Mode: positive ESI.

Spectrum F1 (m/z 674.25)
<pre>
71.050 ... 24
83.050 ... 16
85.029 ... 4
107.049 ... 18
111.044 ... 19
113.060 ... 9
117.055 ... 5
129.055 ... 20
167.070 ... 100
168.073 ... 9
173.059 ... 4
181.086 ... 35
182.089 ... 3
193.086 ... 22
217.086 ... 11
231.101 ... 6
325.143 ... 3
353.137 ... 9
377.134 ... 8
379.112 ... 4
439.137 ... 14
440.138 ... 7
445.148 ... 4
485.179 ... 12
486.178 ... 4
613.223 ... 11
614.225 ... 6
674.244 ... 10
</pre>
Fragments with one fitting formula: 129.055 C6H9O3+, 117.055 C5H9O3+, 111.044 C6H7O2+, 107.049 C7H7O+, 83.050 C5H7O+, 71.050 C4H7O+. Formula: undetermined. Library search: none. RT = 3.1 min

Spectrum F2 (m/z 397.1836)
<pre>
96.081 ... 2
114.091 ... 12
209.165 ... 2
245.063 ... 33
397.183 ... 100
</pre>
Fragments with one fitting formula: 114.091 C6H12NO+. Formula: undetermined. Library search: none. RT = 3.0 min

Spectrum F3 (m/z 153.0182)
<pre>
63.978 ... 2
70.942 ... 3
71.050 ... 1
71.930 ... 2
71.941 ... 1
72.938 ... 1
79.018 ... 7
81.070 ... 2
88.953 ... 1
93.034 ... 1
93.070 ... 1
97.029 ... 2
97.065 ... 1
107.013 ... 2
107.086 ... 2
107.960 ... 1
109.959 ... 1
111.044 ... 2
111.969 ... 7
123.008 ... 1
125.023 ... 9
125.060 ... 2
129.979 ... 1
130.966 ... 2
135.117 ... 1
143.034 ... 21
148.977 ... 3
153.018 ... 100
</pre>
Fragments with one fitting formula: 125.023 C6H5O3+, 97.029 C5H5O2+, 93.034 C6H5O+, 79.018 C5H3O+. Formula: undetermined. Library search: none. RT = 3.2 min

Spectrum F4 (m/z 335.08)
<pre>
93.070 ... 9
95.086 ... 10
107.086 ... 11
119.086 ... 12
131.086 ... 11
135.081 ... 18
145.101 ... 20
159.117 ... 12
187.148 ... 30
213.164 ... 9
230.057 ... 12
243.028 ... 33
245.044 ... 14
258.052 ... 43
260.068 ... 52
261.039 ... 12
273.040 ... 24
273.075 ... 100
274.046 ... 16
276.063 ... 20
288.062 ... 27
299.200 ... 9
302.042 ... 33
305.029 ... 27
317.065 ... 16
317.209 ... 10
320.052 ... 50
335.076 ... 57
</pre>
Fragments with one fitting formula: 159.117 C12H15+, 145.101 C11H13+, 135.081 C9H11O+, 131.086 C10H11+, 119.086 C9H11+, 107.086 C8H11+, 95.086 C7H11+, 93.070 C7H9+. Formula: undetermined. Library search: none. RT = 3.1 min

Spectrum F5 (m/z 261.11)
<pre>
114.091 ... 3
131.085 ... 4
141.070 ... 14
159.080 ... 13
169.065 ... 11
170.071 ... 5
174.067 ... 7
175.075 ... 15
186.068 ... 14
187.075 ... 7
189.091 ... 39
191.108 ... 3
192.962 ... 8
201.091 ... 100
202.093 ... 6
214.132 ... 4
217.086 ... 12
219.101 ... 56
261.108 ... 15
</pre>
Fragments with one fitting formula: 170.071 C10H8N3+. Formula: undetermined. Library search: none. RT = 3.1 min

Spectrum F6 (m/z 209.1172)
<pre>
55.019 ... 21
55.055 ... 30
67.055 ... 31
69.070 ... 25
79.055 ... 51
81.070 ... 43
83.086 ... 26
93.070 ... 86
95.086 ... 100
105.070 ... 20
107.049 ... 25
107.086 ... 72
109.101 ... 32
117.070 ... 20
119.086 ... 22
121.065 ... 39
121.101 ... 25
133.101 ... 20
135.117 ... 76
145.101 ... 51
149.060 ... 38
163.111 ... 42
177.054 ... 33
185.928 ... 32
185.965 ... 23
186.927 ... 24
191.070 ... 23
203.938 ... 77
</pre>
Fragments with one fitting formula: 145.101 C11H13+, 121.065 C8H9O+, 119.086 C9H11+, 117.070 C9H9+, 109.101 C8H13+, 107.086 C8H11+, 107.049 C7H7O+, 105.070 C8H9+, 95.086 C7H11+, 93.070 C7H9+, 83.086 C6H11+, 81.070 C6H9+, 79.055 C6H7+, 69.070 C5H9+, 67.055 C5H7+, 55.055 C4H7+, 55.019 C3H3O+. Formula: undetermined. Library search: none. RT = 3.0 min

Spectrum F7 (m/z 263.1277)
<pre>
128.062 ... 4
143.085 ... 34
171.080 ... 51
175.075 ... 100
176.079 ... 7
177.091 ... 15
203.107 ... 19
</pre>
Fragments with one fitting formula: 143.085 C11H11+. Formula: undetermined. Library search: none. RT = 3.0 min

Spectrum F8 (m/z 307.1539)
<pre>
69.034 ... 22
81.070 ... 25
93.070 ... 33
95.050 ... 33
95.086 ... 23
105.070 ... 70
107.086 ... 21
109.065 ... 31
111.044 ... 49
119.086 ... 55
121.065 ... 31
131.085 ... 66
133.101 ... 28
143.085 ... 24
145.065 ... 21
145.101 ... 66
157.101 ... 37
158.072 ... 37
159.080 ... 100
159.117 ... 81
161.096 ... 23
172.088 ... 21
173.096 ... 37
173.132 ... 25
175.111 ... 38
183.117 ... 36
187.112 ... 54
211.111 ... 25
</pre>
Fragments with one fitting formula: 173.132 C13H17+, 159.117 C12H15+, 157.101 C12H13+, 145.101 C11H13+, 143.085 C11H11+, 131.085 C10H11+, 121.065 C8H9O+, 119.086 C9H11+, 111.044 C6H7O2+, 109.065 C7H9O+, 107.086 C8H11+, 105.070 C8H9+, 95.086 C7H11+, 95.050 C6H7O+, 93.070 C7H9+, 81.070 C6H9+, 69.034 C4H5O+. Formula: undetermined. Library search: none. RT = 3.1 min

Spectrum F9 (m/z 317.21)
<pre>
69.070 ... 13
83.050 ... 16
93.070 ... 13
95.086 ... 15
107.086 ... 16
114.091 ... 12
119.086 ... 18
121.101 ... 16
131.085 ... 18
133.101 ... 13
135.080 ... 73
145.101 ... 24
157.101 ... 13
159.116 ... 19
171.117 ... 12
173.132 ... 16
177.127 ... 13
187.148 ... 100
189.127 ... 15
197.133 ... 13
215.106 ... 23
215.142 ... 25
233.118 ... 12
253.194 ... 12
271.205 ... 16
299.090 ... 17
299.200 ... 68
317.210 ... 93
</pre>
Fragments with one fitting formula: 173.132 C13H17+, 171.117 C13H15+, 145.101 C11H13+, 131.085 C10H11+, 119.086 C9H11+, 114.091 C6H12NO+, 107.086 C8H11+, 95.086 C7H11+, 93.070 C7H9+, 83.050 C5H7O+, 69.070 C5H9+. Formula: undetermined. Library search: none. RT = 3.1 min

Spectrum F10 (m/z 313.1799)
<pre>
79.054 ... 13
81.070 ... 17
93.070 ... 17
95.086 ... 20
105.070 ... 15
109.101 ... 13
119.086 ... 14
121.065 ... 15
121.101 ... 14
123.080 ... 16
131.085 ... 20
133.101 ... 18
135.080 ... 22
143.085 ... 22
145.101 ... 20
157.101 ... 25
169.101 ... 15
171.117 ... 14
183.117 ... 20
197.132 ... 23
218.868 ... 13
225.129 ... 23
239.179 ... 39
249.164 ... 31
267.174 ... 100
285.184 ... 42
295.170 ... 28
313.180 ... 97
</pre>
Fragments with one fitting formula: 171.117 C13H15+, 157.101 C12H13+, 145.101 C11H13+, 143.085 C11H11+, 131.085 C10H11+, 119.086 C9H11+, 109.101 C8H13+, 105.070 C8H9+, 95.086 C7H11+, 93.070 C7H9+, 81.070 C6H9+, 79.054 C6H7+. Formula: undetermined. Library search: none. RT = 3.1 min

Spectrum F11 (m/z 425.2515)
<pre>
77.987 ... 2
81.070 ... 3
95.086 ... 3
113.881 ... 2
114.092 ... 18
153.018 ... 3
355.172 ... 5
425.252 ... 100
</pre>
Fragments with one fitting formula: 114.092 C6H12NO+, 95.086 C7H11+, 81.070 C6H9+. Formula: undetermined. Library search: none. RT = 3.1 min

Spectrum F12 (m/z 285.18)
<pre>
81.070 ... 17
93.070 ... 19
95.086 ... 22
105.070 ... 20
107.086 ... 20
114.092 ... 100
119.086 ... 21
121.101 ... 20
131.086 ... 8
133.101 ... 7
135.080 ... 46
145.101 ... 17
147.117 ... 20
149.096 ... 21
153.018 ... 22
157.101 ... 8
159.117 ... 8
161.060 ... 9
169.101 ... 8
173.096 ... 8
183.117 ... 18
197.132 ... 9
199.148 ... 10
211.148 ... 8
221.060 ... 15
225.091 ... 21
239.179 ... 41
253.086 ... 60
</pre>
Fragments with one fitting formula: 149.096 C10H13O+, 147.117 C11H15+, 119.086 C9H11+, 114.092 C6H12NO+, 107.086 C8H11+, 105.070 C8H9+, 95.086 C7H11+, 93.070 C7H9+, 81.070 C6H9+. Formula: undetermined. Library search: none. RT = 3.1 min

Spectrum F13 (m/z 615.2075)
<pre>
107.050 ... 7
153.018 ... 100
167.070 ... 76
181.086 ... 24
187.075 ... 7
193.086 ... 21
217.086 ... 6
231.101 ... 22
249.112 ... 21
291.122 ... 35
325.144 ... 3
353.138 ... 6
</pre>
Fragments with one fitting formula: 107.050 C7H7O+. Formula: undetermined. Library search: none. RT = 3.0 min

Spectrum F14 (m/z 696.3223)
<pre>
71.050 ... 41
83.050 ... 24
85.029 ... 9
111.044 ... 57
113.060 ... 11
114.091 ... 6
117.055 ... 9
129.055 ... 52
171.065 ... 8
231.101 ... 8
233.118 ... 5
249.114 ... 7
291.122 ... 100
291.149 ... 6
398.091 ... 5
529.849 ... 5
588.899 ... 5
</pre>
Fragments with one fitting formula: 117.055 C5H9O3+, 113.060 C6H9O2+, 111.044 C6H7O2+, 85.029 C4H5O2+, 83.050 C5H7O+, 71.050 C4H7O+. Formula: undetermined. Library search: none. RT = 3.1 min

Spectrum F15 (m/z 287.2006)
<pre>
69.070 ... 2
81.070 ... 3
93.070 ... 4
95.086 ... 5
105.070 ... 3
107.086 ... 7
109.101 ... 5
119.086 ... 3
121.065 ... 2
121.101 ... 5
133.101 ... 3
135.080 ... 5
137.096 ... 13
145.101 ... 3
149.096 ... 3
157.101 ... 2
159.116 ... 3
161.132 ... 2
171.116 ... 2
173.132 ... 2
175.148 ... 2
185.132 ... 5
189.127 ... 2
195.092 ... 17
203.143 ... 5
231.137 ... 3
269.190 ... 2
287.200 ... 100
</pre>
Fragments with one fitting formula: 173.132 C13H17+, 161.132 C12H17+, 159.116 C12H15+, 157.101 C12H13+, 145.101 C11H13+, 135.080 C9H11O+, 121.065 C8H9O+, 119.086 C9H11+, 109.101 C8H13+, 107.086 C8H11+, 105.070 C8H9+, 95.086 C7H11+, 93.070 C7H9+, 81.070 C6H9+, 69.070 C5H9+. Formula: undetermined. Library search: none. RT = 3.0 min

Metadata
Organism: Euphorbiaceae
MS platform: Q-Exactive Plus
Preparation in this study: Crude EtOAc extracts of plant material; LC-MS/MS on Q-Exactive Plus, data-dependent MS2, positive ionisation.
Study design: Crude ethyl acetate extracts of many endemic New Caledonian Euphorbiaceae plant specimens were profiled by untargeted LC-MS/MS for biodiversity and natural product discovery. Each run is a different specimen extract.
Extract: ethyl acetate
Method: Q-Exactive Plus, ddMS2, positive mode
Setting: New Caledonia
Material: plant crude extract
Project: New Caledonian Euphorbiaceae part2
MassIVE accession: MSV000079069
